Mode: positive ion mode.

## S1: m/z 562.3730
{237.111=100 [C13H17O4+] 209.117=57 [C12H17O3+] 530.385=33 517.316=27 [C30H45O7+ (loss of C2H7N)] 293.173=25 [C17H25O4+] 461.252=22 [C26H37O7+] 109.101=17 [C8H13+] 95.085=17 [C7H11+] 119.085=12 [C9H11+] 81.070=11 [C6H9+] 133.101=10 114.091=10 [C6H12NO+] 105.070=10 [C8H9+] 159.117=10 [C12H15+] 107.085=10 [C8H11+] 93.070=10 [C7H9+] 299.061=9 250.180=9 [C15H24NO2+] 512.374=9 97.065=9 [C6H9O+] 171.116=8 [C13H15+] 135.117=8 [C10H15+] 181.049=5 [C9H9O4+] 125.096=5 [C8H13O+] 147.116=5 [C11H15+] 145.101=5 173.132=5 [C13H17+] 137.096=5 [C9H13O+]}
Annotation: Ion formula probably C32H52NO7+. Confidence 0.65. Retention 11.1 min.

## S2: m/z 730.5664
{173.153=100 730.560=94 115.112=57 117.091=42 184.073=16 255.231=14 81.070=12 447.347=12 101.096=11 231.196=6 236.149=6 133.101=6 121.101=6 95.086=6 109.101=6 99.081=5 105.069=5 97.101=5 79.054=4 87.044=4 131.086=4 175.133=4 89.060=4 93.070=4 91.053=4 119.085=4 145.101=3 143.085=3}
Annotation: Fragments with one fitting formula: 173.153 C10H21O2+, 121.101 C9H13+, 117.091 C6H13O2+, 115.112 C7H15O+, 109.101 C8H13+, 105.069 C8H9+, 99.081 C6H11O+, 95.086 C7H11+, 81.070 C6H9+. Retention 11.1 min.

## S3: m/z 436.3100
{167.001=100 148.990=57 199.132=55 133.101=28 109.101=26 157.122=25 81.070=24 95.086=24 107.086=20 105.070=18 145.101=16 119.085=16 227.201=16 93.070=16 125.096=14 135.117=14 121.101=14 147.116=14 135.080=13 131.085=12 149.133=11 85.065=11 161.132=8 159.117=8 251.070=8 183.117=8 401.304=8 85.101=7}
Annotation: Candidate ion formulas, none certain: C22H46NO5S+ (score 0.09, explains 100%). Fragments with one fitting formula: 161.132 C12H17+, 159.117 C12H15+, 157.122 C9H17O2+, 147.116 C11H15+, 135.117 C10H15+, 135.080 C9H11O+, 131.085 C10H11+, 125.096 C8H13O+, 121.101 C9H13+, 119.085 C9H11+, 109.101 C8H13+, 107.086 C8H11+, 105.070 C8H9+, 95.086 C7H11+, 93.070 C7H9+, 85.101 C6H13+, 85.065 C5H9O+, 81.070 C6H9+. Retention 11.0 min.

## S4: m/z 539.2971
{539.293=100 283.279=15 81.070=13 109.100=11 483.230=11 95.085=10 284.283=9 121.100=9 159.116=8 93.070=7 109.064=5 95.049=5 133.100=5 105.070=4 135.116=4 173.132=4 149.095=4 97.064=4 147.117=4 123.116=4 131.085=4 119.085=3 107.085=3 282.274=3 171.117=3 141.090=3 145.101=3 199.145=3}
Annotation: Fragments with one fitting formula: 173.132 C13H17+, 171.117 C13H15+, 147.117 C11H15+, 135.116 C10H15+, 131.085 C10H11+, 123.116 C9H15+, 121.100 C9H13+, 119.085 C9H11+, 109.100 C8H13+, 109.064 C7H9O+, 105.070 C8H9+, 95.085 C7H11+, 95.049 C6H7O+, 93.070 C7H9+, 81.070 C6H9+. Retention 11.1 min.

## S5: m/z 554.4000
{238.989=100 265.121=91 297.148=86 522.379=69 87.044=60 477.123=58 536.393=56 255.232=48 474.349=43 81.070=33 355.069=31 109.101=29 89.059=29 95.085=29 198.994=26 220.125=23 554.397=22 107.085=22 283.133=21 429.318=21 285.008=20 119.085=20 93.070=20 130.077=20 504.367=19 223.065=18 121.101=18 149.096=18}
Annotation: Fragments with one fitting formula: 149.096 C10H13O+, 121.101 C9H13+, 119.085 C9H11+, 109.101 C8H13+, 107.085 C8H11+, 95.085 C7H11+, 93.070 C7H9+, 89.059 C4H9O2+, 87.044 C4H7O2+, 81.070 C6H9+. Possible markers: 89.059 (polyethylene glycol unit). Retention 11.1 min.

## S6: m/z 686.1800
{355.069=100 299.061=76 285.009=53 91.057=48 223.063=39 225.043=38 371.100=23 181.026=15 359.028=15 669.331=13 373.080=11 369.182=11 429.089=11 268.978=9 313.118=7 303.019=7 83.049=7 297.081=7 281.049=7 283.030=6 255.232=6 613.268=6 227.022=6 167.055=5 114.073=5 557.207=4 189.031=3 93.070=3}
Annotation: Reads as siloxane background ion. Confidence 0.95. Retention 11.0 min.

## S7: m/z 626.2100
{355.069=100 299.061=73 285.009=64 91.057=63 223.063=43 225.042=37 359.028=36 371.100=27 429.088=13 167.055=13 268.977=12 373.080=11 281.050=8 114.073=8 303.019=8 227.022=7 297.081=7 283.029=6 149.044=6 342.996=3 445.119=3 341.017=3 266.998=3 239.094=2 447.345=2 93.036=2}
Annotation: Reads as siloxane background ion. Confidence 0.95. Retention 11.0 min.

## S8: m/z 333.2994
{89.060=100 85.101=60 [C6H13+] 151.096=31 [C6H15O4+] 133.086=17 117.091=8 [C6H13O2+] 83.085=6 [C6H11+] 204.131=6 107.070=6 [C4H11O3+] 97.101=5 [C7H13+] 99.117=5 [C7H15+] 95.085=4 [C7H11+] 203.128=4 121.101=4 139.112=3 260.193=3 93.070=3 81.070=3 107.085=3 109.101=3 140.115=3 133.101=3 111.117=3 273.221=2 135.117=2 122.104=2}
Annotation: [M+H]+ of C19H40O4; a weak lead is 2-[2-(2-tridecoxyethoxy)ethoxy]ethanol, CCCCCCCCCCCCCOCCOCCOCCO or something close to it. Likely class: Organooxygen compounds. Confidence 0.59. Retention 11.1 min.
Structure candidates for C19H40O4 [M+H]+, most likely first: 59% 2-[2-(2-tridecoxyethoxy)ethoxy]ethanol, CCCCCCCCCCCCCOCCOCCOCCO; 4% 2-[2-[2-(11-methyldodecoxy)ethoxy]ethoxy]ethanol, CC(C)CCCCCCCCCCOCCOCCOCCO; 37% other

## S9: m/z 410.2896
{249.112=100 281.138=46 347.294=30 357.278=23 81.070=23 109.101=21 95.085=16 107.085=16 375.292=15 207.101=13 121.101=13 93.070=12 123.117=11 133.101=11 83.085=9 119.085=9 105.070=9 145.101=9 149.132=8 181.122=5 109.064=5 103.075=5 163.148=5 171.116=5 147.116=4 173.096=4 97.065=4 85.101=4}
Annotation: Candidate ion formulas, none certain: C23H40NO5+ (score 0.51, explains 77%). If C23H40NO5+: assigned ions: 281.138 C15H21O5+, 207.101 C12H15O3+, 181.122 C11H17O2+, 173.096 C12H13O+, 171.116 C13H15+, 163.148 C12H19+, 149.132 C11H17+, 147.116 C11H15+, 123.117 C9H15+, 121.101 C9H13+, 119.085 C9H11+, 109.101 C8H13+, 109.064 C7H9O+, 107.085 C8H11+, 105.070 C8H9+, 103.075 C5H11O2+, 97.065 C6H9O+, 95.085 C7H11+, 93.070 C7H9+, 85.101 C6H13+, 83.085 C6H11+, 81.070 C6H9+. Retention 11.0 min.

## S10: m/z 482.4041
{89.060=100 133.086=64 227.200=52 [C14H27O2+] 283.174=51 [C12H27O7+] 177.112=20 85.101=15 [C6H13+] 109.101=12 [C8H13+] 81.070=11 [C6H9+] 107.086=11 [C8H11+] 95.085=10 [C7H11+] 200.973=9 83.085=9 [C6H11+] 465.377=9 [C25H53O7+ (loss of NH3)] 247.997=8 93.070=8 [C7H9+] 415.323=7 147.117=7 [C11H15+] 145.101=7 105.070=7 [C8H9+] 171.117=6 [C13H15+] 422.241=4 121.101=4 [C9H13+] 109.065=4 119.085=4 159.117=4 246.994=4 239.149=3 161.132=3}
Annotation: C25H56NO7+; most likely C25H52O7 as [M+NH4]+. No structure assigned. Likely class: Organooxygen compounds. This scan alone may not settle the call. Confidence 0.84. Retention 11.0 min.
Structure candidates for C25H52O7 [M+NH4]+, most likely first: 22% CCCCCCCCCCCCCOCCOCCOCCOCCOCCOCCO; 6% CCCCCCCCCCCC(C)OCCOCCOCCOCCOCCOCCO (in silico); 72% other

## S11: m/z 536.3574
{237.112=100 [C13H17O4+] 153.091=82 [C9H13O2+] 209.116=55 [C12H17O3+] 293.173=36 [C17H25O4+] 209.153=36 [C13H21O2+] 311.184=35 [C17H27O5+] 169.086=34 [C9H13O3+] 501.317=31 121.101=26 [C9H13+] 109.101=22 [C8H13+] 95.085=19 [C7H11+] 255.121=18 107.085=17 [C8H11+] 133.101=16 81.070=16 [C6H9+] 93.070=15 [C7H9+] 105.070=14 [C8H9+] 468.316=13 123.116=12 [C9H15+] 495.305=12 149.096=11 [C10H13O+] 123.080=10 [C8H11O+] 135.116=10 [C10H15+] 195.138=10 [C12H19O2+] 85.065=9 [C5H9O+] 147.117=9 [C11H15+] 171.116=9 [C13H15+] 450.307=9}
Annotation: C30H50NO7+; most likely C30H46O7 as [M+NH4]+. No structure assigned. Confidence 0.80. Retention 11.0 min.

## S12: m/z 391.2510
{148.990=100 [C4H5O4S+] 167.001=84 [C4H7O5S+] 130.979=11 [C4H3O3S+] 88.969=6 [C2HO2S+] 173.096=3}
Annotation: C20H39O5S+; most likely C20H38O5S as [M+H]+. No structure assigned. Confidence 0.88. Retention 11.0 min.
Structure candidates for C20H38O5S [M+H]+, most likely first: 13% CCCCC(CC)COC(=O)CS(=O)CC(=O)OCC(CC)CCCC (in silico); 4% bis(2-ethylhexyl) 2-hydroxysulfanylbutanedioate, CCCCC(CC)COC(=O)CC(SO)C(=O)OCC(CC)CCCC; 83% other

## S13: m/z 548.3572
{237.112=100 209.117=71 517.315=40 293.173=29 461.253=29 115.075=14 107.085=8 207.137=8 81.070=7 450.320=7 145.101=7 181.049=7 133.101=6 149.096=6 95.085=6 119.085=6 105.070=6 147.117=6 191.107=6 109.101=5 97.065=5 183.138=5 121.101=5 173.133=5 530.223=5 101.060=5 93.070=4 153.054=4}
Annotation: Candidate ion formulas, none certain: C31H50NO7+ (score 0.86, explains 100%). If C31H50NO7+: main product ions: 517.315 C30H45O7+, 461.253 C26H37O7+, 450.320 C26H44NO5+, 293.173 C17H25O4+, 237.112 C13H17O4+, 209.117 C12H17O3+, 207.137 C13H19O2+, 191.107 C12H15O2+, 183.138 C11H19O2+, 181.049 C9H9O4+, 173.133 C13H17+, 153.054 C8H9O3+, 149.096 C10H13O+, 147.117 C11H15+, 121.101 C9H13+, 119.085 C9H11+, 115.075 C6H11O2+, 109.101 C8H13+, 107.085 C8H11+, 105.070 C8H9+, 101.060 C5H9O2+, 97.065 C6H9O+, 95.085 C7H11+, 93.070 C7H9+, 81.070 C6H9+. Mass differences fit CH5N to 517.315. Retention 11.1 min.

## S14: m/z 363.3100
{89.060=100 251.046=95 133.086=39 195.122=19 [C8H19O5+] 85.101=17 [C6H13+] 345.242=10 153.070=9 177.112=8 107.070=7 [C4H11O3+] 233.036=7 95.049=6 [C6H7O+] 109.101=6 [C8H13+] 151.096=6 [C6H15O4+] 95.085=5 [C7H11+] 81.070=5 [C6H9+] 363.309=5 [C20H43O5+ precursor] 107.085=5 [C8H11+] 119.085=4 [C9H11+] 97.101=4 [C7H13+] 105.070=4 [C8H9+] 121.101=4 83.085=3 93.070=3 147.117=3 157.101=3 135.117=3 161.132=3 281.153=3}
Annotation: [M+H]+ of C20H42O5; a weak lead is 3,6,9,12-Tetraoxatetracosan-1-ol, CCCCCCCCCCCCOCCOCCOCCOCCO or something close to it. Likely class: Organooxygen compounds. Confidence 0.67. Retention 10.9 min.
Structure candidates for C20H42O5 [M+H]+, most likely first: 67% 3,6,9,12-Tetraoxatetracosan-1-ol, CCCCCCCCCCCCOCCOCCOCCOCCO; 4% 2-[2-[2-[2-(3-methylundecoxy)ethoxy]ethoxy]ethoxy]ethanol, CCCCCCCCC(C)CCOCCOCCOCCOCCO; 29% other

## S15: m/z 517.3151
{237.112=100 [C13H17O4+] 209.117=95 [C12H17O3+] 293.174=15 [C17H25O4+] 461.252=14 [C26H37O7+ (loss of C4H8)] 153.054=9 [C8H9O3+] 181.049=9 [C9H9O4+] 191.106=7 [C12H15O2+] 517.315=6 [C30H45O7+ precursor] 219.101=4 [C13H15O3+] 111.044=4 [C6H7O2+] 207.137=3 181.122=3 163.039=3 179.143=2 123.080=2}
Annotation: C30H45O7+; most likely C30H44O7 as [M+H]+. No structure assigned. Confidence 0.72. Retention 11.0 min.

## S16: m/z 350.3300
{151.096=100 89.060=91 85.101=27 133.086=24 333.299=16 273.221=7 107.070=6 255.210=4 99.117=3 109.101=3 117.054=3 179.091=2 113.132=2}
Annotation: Fragments with one fitting formula: 107.070 C4H11O3+, 89.060 C4H9O2+, 85.101 C6H13+. Possible markers: 89.060 (polyethylene glycol unit). Retention 11.0 min.

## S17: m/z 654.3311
{581.242=100 [C29H43O8P2+ (loss of C4H11N)] 637.305=83 [C33H51O8P2+ (loss of NH3)] 525.180=41 [C25H35O8P2+] 337.022=36 [C11H15O8P2+] 393.085=24 [C15H23O8P2+] 469.117=15 [C21H27O8P2+] 147.116=12 [C11H15+] 83.049=11 [C5H7O+] 95.085=6 [C7H11+] 119.085=6 [C9H11+] 109.101=6 [C8H13+] 107.085=5 [C8H11+] 239.048=5 121.101=5 [C9H13+] 81.070=5 [C6H9+] 105.070=4 [C8H9+] 93.070=3 133.101=2 413.055=2 525.105=2 91.913=2 145.101=2}
Annotation: [M+NH4]+ of C33H50O8P2; best candidate, uncertain: CC(C)(C)c1ccc(OP2(=O)OCC3(CO2)COP(=O)(Oc2ccc(C(C)(C)C)cc2C(C)(C)C)OC3)c(C(C)(C)C)c1. Likely class: Organic phosphoric acids and derivatives. Confidence 0.65. Retention 11.1 min.
Structure candidates for C33H50O8P2 [M+NH4]+, most likely first: 65% CC(C)(C)c1ccc(OP2(=O)OCC3(CO2)COP(=O)(Oc2ccc(C(C)(C)C)cc2C(C)(C)C)OC3)c(C(C)(C)C)c1; 35% other

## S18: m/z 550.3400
{237.112=100 [C13H17O4+] 153.091=66 [C9H13O2+] 183.101=59 [C10H15O3+] 477.247=46 117.091=40 [C6H13O2+] 209.117=40 [C12H17O3+] 209.153=30 [C13H21O2+] 191.106=29 [C12H15O2+] 293.174=28 [C17H25O4+] 298.345=27 [C20H44N+] 207.101=22 [C12H15O3+] 99.044=21 [C5H7O2+] 407.242=21 311.184=20 [C17H27O5+] 265.179=17 [C16H25O3+] 207.137=15 [C13H19O2+] 175.133=15 [C9H19O3+] 501.323=14 169.086=14 [C9H13O3+] 235.095=13 [C13H15O4+] 121.101=11 [C9H13+] 123.080=11 [C8H11O+] 225.148=11 [C13H21O3+] 109.101=11 [C8H13+] 255.123=11 [C13H19O5+] 145.101=10 107.085=10 [C8H11+] 97.065=10 [C6H9O+]}
Annotation: Ion formula probably C27H52NO8S+. The call may need more than this one scan. Confidence 0.69. Retention 11.0 min.

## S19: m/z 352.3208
{95.085=100 [C7H11+] 81.070=96 [C6H9+] 335.293=95 [C22H39O2+ (loss of NH3)] 109.101=59 [C8H13+] 123.116=40 [C9H15+] 352.320=22 [C22H42NO2+ precursor] 83.085=20 [C6H11+] 137.132=19 [C10H17+] 97.101=17 [C7H13+] 141.127=16 [C9H17O+] 317.283=15 [C22H37O+ (loss of H2O + NH3)] 161.132=14 [C12H17+] 121.101=14 [C9H13+] 93.070=11 [C7H9+] 135.116=10 [C10H15+] 107.085=9 [C8H11+] 195.174=9 [C13H23O+] 79.054=8 [C6H7+] 133.101=8 151.148=8 [C11H19+] 149.132=7 [C11H17+] 179.143=7 [C12H19O+] 299.272=7 [C22H35+ (loss of 2 H2O + NH3)] 119.085=7 [C9H11+] 111.117=6 [C8H15+] 251.200=6 [C16H27O2+] 147.116=5 [C11H15+] 105.070=5 [C8H9+]}
Annotation: C22H42NO2+; most likely C22H38O2 as [M+NH4]+. No structure assigned. Confidence 0.78. Retention 11.0 min.
